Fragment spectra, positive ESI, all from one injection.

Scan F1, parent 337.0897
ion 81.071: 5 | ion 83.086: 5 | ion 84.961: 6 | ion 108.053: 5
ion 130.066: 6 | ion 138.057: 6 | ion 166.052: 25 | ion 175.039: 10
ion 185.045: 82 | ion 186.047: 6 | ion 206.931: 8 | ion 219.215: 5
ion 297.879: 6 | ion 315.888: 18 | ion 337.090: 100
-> Likely formula C14H18O8 ([M+Na]+, ion C14H18NaO8+). (p = 0.73). It comes off at 0.8 min.
Assigned peaks: 81.071 C6H9+; 83.086 C6H11+; 175.039 C10H7O3+; 185.045 C8H9O5+; 337.090 C14H18NaO8+ precursor
Ranked candidates for C14H18O8 [M+Na]+: 2-Hydroxyphenylacetic acid O-b-glucoside, O=C(O)Cc1ccccc1OC1OC(CO)C(O)C(O)C1O: 0.15; O=C(O)Cc1ccc(OC2OC(CO)C(O)C(O)C2O)cc1: 0.04; O=C1CC2C=C(OC(O)C3(O)C(O)C(O)C3CO)C=CC2O1: 0.04; other: 0.77

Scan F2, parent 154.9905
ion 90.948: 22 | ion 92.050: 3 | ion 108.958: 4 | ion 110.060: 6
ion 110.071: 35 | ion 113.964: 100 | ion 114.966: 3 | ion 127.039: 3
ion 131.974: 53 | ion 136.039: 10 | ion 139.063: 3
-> Reads as inorganic or metal-containing ion. (p = 0.80). It comes off at 0.8 min.

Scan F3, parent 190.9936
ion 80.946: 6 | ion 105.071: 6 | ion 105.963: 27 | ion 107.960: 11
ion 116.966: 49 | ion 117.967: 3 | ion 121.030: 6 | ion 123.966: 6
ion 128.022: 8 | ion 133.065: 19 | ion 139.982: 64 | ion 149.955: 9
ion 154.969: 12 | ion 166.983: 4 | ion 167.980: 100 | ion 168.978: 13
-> Reads as inorganic or metal-containing ion. (p = 0.80). It comes off at 0.8 min.

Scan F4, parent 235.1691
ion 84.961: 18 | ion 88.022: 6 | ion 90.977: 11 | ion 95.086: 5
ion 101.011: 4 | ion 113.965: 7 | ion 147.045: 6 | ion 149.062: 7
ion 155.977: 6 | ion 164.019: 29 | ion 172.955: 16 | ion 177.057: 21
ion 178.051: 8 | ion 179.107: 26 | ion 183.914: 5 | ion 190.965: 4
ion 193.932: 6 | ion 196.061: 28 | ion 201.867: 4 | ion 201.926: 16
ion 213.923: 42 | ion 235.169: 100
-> Ion formula probably C15H23O2+. The call may need more than this one scan. Some main peaks are unassigned, so the spectrum may be mixed. It comes off at 0.8 min.

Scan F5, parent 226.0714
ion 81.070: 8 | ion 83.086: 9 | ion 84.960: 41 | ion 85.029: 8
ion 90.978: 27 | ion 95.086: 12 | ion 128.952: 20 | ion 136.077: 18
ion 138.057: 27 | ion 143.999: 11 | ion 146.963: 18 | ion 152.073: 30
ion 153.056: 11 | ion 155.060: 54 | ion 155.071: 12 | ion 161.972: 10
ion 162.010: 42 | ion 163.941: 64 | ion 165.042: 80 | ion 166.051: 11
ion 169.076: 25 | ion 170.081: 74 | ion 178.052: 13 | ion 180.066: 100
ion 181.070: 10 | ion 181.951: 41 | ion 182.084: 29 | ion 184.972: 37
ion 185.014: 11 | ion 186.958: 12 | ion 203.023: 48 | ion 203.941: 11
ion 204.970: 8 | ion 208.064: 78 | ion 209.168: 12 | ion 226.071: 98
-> Likely formula C10H11NO5 ([M+H]+, ion C10H12NO5+). Some main peaks are unassigned, so the spectrum may be mixed. It comes off at 0.8 min.

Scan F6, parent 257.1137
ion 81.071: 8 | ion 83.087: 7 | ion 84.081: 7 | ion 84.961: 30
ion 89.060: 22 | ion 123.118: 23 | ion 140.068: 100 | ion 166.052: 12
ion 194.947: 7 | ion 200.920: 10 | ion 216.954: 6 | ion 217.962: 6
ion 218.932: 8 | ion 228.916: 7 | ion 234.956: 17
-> Ion formula probably C11H17N2O5+. A better scan would help confirm this. Some main peaks are unassigned, so the spectrum may be mixed. It comes off at 0.9 min.

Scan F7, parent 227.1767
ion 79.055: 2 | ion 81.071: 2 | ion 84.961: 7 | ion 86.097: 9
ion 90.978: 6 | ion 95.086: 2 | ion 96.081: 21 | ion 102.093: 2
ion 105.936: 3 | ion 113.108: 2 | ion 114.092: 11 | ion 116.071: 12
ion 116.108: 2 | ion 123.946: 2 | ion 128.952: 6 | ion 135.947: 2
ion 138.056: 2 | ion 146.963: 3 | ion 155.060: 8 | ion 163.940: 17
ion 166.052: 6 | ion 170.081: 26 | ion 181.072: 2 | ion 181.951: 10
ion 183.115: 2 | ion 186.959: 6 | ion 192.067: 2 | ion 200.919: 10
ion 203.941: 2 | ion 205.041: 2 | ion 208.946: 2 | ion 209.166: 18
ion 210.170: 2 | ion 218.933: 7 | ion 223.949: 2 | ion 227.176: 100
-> Ion formula probably C12H23N2O2+. It comes off at 0.9 min.

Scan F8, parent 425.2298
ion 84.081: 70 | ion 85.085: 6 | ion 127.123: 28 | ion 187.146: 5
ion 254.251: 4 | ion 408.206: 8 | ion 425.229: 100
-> By mass alone: 127.123 C7H15N2+, 84.081 C5H10N+. Ranked ion formulas (unconfirmed): C25H30N4NaO+ (score 0.10, explains 81%). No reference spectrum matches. It comes off at 0.9 min.

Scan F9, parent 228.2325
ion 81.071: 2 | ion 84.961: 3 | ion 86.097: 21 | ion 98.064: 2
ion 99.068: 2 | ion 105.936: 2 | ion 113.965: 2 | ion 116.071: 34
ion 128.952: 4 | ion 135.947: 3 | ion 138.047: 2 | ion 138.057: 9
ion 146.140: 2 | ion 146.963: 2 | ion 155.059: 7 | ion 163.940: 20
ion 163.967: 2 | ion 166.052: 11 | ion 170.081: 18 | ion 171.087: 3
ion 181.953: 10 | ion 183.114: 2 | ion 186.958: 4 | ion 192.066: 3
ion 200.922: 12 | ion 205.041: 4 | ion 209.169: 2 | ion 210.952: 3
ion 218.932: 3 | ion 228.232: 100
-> Ion formula probably C14H30NO+. A better scan would help confirm this. It comes off at 0.9 min.

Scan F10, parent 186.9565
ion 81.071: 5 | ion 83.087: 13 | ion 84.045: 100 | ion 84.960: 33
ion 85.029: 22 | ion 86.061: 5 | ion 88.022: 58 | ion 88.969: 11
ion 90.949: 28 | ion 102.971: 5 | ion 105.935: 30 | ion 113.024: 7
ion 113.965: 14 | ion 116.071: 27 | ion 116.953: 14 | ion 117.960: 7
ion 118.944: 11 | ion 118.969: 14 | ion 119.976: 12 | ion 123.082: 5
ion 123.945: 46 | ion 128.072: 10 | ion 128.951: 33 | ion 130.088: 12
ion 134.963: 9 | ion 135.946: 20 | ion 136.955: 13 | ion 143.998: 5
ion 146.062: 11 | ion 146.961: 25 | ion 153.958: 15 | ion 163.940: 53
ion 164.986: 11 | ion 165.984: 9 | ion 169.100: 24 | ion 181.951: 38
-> Reads as inorganic or metal-containing ion. (p = 0.80). It comes off at 0.9 min.

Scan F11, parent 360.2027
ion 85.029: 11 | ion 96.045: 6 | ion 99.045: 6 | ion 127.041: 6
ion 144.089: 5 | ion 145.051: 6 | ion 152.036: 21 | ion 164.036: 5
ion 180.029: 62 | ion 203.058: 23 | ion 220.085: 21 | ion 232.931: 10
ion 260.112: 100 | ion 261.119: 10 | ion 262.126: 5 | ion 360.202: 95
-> Ion formula probably C17H30NO7+. (p = 0.51). It comes off at 0.9 min.
Assigned peaks: 85.029 C4H5O2+; 96.045 C5H6NO+; 145.051 C6H9O4+; 180.029 C8H6NO4+; 260.112 C11H18NO6+; 360.202 C17H30NO7+ precursor

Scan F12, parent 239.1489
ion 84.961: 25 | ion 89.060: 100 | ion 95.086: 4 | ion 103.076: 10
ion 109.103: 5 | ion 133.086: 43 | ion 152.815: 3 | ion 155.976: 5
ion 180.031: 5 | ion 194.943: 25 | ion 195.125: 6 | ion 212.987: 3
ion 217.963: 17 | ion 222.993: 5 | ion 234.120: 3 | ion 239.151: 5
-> [M+H]+ of C10H22O6, probably pentaethylene glycol, OCCOCCOCCOCCOCCO. (p = 0.76). It comes off at 1.0 min.
Assigned peaks: 89.060 C4H9O2+; 95.086 C7H11+; 103.076 C5H11O2+; 133.086 C6H13O3+; 239.151 C10H23O6+ precursor
Ranked candidates for C10H22O6 [M+H]+: pentaethylene glycol, OCCOCCOCCOCCOCCO: 0.76; other: 0.24

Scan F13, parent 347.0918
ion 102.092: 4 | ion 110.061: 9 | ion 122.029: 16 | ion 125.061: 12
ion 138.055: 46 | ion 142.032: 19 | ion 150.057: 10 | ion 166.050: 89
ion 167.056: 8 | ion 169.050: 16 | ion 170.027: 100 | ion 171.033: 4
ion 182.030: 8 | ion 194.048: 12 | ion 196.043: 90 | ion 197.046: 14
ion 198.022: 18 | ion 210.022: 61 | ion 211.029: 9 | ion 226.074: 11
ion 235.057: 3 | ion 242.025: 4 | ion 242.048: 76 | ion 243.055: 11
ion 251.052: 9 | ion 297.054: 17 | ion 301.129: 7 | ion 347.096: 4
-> Likely formula C13H18N2O7S ([M+H]+, ion C13H19N2O7S+). (p = 0.85). It comes off at 1.0 min.
Assigned peaks: 138.055 C7H8NO2+; 142.032 C6H8NOS+; 166.050 C8H8NO3+; 169.050 C8H9O4+; 170.027 C7H8NO2S+; 182.030 C4H8NO7+; 194.048 C6H12NO4S+; 196.043 C9H10NO2S+; 198.022 C8H8NO3S+; 210.022 C9H8NO3S+; 226.074 C7H16NO5S+; 242.048 C10H12NO4S+; 243.055 C10H13NO4S+•; 297.054 C12H13N2O5S+ (CH6O2 lost)

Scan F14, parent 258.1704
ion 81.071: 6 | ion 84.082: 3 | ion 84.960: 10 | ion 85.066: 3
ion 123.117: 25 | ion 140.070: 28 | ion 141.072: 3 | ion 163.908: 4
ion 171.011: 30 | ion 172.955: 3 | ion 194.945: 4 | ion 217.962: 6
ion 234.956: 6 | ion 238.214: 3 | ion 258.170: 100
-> Ion formula C13H24NO4+; adduct and structure open. A better scan would help confirm this. It comes off at 1.0 min.

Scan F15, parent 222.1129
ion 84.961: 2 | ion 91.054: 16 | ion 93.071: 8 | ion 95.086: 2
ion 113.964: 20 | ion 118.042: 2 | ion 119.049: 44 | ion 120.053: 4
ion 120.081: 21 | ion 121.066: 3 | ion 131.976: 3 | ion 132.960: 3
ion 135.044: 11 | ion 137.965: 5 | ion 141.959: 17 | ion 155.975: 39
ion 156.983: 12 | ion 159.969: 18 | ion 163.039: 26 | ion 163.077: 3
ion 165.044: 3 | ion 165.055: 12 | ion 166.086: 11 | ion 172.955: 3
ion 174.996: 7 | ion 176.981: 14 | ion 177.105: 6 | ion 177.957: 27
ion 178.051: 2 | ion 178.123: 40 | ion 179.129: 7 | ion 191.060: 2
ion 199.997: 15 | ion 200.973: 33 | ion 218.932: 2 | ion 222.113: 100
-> Ion formula C12H16NO3+; adduct and structure open. It comes off at 1.0 min.

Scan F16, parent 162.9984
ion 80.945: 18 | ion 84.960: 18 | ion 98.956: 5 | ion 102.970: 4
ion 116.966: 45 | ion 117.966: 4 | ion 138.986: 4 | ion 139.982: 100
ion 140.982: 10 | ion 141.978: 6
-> Reads as inorganic or metal-containing ion. (p = 0.80). It comes off at 1.0 min.

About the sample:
Organism or sample type: Zea mays
Mass spectrometer: Q-Exactive
Preparation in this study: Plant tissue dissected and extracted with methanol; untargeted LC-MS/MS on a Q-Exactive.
Material: corn plant tissue
Extract: methanol
Treatment: untreated control
Data set: Corn-Bacillus Interaction V
MassIVE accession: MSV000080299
